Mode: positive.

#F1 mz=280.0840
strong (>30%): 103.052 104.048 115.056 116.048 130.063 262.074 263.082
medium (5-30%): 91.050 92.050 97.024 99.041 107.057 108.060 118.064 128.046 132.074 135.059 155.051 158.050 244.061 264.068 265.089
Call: Tentatively Cc1c(NC(=O)CCl)c(=O)n(-c2ccccc2)n1C (C13H14ClN3O2, [M+H]+). Eluted at 423 s.
Candidates for C13H14ClN3O2 [M+H]+, with the chance of each: Cc1c(NC(=O)CCl)c(=O)n(-c2ccccc2)n1C 68% | not listed 32%
Peaks: 91.050 = C2H7N2O2+ | 92.050 = C6H6N+ | 103.052 = C8H7+ | 104.048 = C7H6N+ | 116.048 = C8H6N+ | 118.064 = C8H8N+ | 128.046 = C4H6N3O2+ | 130.063 = C9H8N+ | 244.061 = C13H11ClN3+ (2 H2O lost) | 262.074 = C13H13ClN3O+ (H2O lost)

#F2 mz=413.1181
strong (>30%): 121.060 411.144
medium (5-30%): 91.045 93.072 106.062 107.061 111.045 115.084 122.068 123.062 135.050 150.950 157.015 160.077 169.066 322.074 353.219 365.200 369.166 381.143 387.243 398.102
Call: By mass alone: 111.045 C6H7O2+. Eluted at 371 s.

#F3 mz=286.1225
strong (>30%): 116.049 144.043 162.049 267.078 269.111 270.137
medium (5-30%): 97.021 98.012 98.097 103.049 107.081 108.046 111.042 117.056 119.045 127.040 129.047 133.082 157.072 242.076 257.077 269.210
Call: By mass alone: 116.049 C8H6N+, 98.097 C6H12N+. Eluted at 374 s.

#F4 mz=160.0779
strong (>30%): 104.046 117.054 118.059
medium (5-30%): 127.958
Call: Tentative composition C10H10NO+. This ion alone may not settle the call. Much of the strong signal is not assigned to this ion. Eluted at 426 s.

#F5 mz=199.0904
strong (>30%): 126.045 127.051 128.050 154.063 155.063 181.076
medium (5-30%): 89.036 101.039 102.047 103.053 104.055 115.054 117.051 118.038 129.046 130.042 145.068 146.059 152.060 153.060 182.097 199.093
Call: Likely formula C12H10N2O ([M+H]+, ion C12H11N2O+). Eluted at 382 s.
Peaks: 101.039 = C8H5+ (C4H6N2O lost) | 103.053 = C8H7+ (C4H4N2O lost) | 115.054 = C9H7+ (C3H4N2O lost) | 128.050 = C9H6N+ (C3H5NO lost) | 129.046 = C8H5N2+ (C4H6O lost) | 146.059 = C9H8NO+ (C3H3N lost) | 154.063 = C11H8N+ (CH3NO lost) | 181.076 = C12H9N2+ (H2O lost)

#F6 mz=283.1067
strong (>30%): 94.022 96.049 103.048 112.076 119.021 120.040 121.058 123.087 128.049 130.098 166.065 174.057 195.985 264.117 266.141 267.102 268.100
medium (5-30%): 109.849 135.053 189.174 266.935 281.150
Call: Tentative composition C14H16N2NaO3+. This ion alone may not settle the call. Eluted at 402 s.

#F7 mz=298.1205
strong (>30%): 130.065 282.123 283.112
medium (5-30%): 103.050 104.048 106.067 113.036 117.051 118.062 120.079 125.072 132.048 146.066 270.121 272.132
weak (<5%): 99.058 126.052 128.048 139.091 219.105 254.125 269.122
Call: Composition C16H16N3O3+; not identified further. This ion alone may not settle the call. Eluted at 429 s.

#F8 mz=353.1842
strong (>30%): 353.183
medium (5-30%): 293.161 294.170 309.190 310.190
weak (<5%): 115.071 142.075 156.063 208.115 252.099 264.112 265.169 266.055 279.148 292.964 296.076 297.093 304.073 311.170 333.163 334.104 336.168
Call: Neutral losses: CO2 to 309.190, C2H4O2 to 293.161. Eluted at 408 s.

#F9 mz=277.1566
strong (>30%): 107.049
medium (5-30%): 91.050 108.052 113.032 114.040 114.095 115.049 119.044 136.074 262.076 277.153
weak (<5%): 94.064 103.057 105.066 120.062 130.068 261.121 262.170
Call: Likely Cyclo(Tyr-Leu), CC(C)CC1NC(=O)C(Cc2ccc(O)cc2)NC1=O or a close isomer (C15H20N2O3, [M+H]+). Class: Carboxylic acids and derivatives. Eluted at 425 s.
Candidates for C15H20N2O3 [M+H]+, with the chance of each: Cyclo(Tyr-Leu), CC(C)CC1NC(=O)C(Cc2ccc(O)cc2)NC1=O 36% | CCC(C)C1NC(=O)C(Cc2ccc(O)cc2)NC1=O 14% | not listed 50%
Peaks: 91.050 = C2H7N2O2+ | 107.049 = C7H7O+ | 113.032 = C4H5N2O2+ | 115.049 = C4H7N2O2+ | 119.044 = C3H7N2O3+ | 136.074 = C8H10NO+ | 277.153 = C15H21N2O3+ precursor

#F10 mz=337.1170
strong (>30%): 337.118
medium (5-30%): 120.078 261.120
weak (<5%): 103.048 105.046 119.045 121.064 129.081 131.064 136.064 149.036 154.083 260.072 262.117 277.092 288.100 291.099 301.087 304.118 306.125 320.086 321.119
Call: Neutral losses: NH3 to 320.086, C2H4O2 to 277.092. By mass alone: 103.048 C3H7N2O2+. Eluted at 418 s.

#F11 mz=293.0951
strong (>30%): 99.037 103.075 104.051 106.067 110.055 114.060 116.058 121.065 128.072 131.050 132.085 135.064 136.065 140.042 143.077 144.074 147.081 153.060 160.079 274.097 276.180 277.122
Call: By mass alone: 144.074 C5H10N3O2+. Eluted at 377 s.

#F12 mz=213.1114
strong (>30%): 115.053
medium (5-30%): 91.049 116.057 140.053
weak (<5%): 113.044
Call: Ranked ion formulas (unconfirmed): C11H17O4+ (33% of fragment height). Eluted at 432 s.

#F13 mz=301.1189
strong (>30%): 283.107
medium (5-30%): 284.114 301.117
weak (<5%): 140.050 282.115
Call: Neutral losses: H2O to 283.107. Ranked ion formulas (unconfirmed): C16H17N2O4+ (75% of fragment height). If right, neutral C16H16N2O4, [M+H]+. Assuming C16H17N2O4+: assigned ions: 283.107 C16H15N2O3+, 140.050 C10H6N+. Eluted at 412 s.

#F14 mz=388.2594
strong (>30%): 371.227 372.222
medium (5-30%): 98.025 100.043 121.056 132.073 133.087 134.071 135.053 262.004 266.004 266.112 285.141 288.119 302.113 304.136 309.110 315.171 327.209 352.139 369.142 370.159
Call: Neutral losses: NH3 to 371.227. By mass alone: 98.025 C4H4NO2+. Eluted at 400 s.

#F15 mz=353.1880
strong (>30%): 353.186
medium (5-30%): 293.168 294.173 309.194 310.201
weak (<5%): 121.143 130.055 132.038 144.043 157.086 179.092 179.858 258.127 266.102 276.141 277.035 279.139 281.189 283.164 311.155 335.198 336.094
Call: Tentative composition C21H25N2O3+. Eluted at 415 s.

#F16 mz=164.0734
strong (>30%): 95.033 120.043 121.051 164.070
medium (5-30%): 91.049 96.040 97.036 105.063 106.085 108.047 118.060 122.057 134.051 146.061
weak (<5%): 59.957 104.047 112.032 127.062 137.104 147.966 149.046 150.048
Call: Likely formula C9H9NO2 ([M+H]+, ion C9H10NO2+). Much of the strong signal is not assigned to this ion. Eluted at 419 s.

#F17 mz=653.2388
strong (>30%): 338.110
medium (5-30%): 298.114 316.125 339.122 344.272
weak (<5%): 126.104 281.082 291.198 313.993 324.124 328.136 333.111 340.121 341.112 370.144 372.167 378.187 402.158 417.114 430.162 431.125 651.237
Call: Tentative composition C32H34N6NaO8+. This ion alone may not settle the call. Eluted at 399 s.

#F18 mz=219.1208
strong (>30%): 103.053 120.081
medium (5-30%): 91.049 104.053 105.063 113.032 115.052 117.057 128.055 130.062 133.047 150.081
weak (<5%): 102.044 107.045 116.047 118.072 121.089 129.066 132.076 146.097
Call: Neutral losses: C3H9NO2 to 128.055. By mass alone: 120.081 C8H10N+. Eluted at 430 s.

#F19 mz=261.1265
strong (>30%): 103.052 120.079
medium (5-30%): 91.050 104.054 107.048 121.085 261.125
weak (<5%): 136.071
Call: Tentative composition C14H17N2O3+. Eluted at 404 s.
Peaks: 91.050 = C2H7N2O2+ | 103.052 = C8H7+ | 107.048 = C7H7O+ | 120.079 = C8H10N+ | 261.125 = C14H17N2O3+ precursor

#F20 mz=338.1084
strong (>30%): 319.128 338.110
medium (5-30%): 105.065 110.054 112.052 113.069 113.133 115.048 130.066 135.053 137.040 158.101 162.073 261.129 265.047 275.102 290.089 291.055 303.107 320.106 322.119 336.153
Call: Tentative composition C16H17N3NaO4+. This ion alone may not settle the call. Eluted at 396 s.

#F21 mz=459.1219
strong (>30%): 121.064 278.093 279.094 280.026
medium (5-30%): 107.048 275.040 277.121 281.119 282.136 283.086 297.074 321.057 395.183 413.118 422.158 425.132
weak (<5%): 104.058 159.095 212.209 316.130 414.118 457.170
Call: Ranked ion formulas (unconfirmed): C22H23N2O7S+ (90% of fragment height). Eluted at 375 s.

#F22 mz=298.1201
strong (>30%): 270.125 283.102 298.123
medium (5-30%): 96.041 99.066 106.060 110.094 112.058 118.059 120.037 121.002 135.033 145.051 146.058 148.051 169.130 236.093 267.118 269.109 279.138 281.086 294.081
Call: Composition C16H16N3O3+; not identified further. This ion alone may not settle the call. Eluted at 393 s.

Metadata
Sample origin: Streptomyces
Mass spectrometer: micrOTOF-Q II
Preparation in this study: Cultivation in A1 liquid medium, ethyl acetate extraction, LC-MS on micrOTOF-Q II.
Medium: A1 liquid medium
Strain: BRB-033
Material: bacterial culture extract
Extract: ethyl acetate
Method: micrOTOF-Q II
Study: Marine Bacteria from Sao / Brazil
Tags: Marine, Bacteria
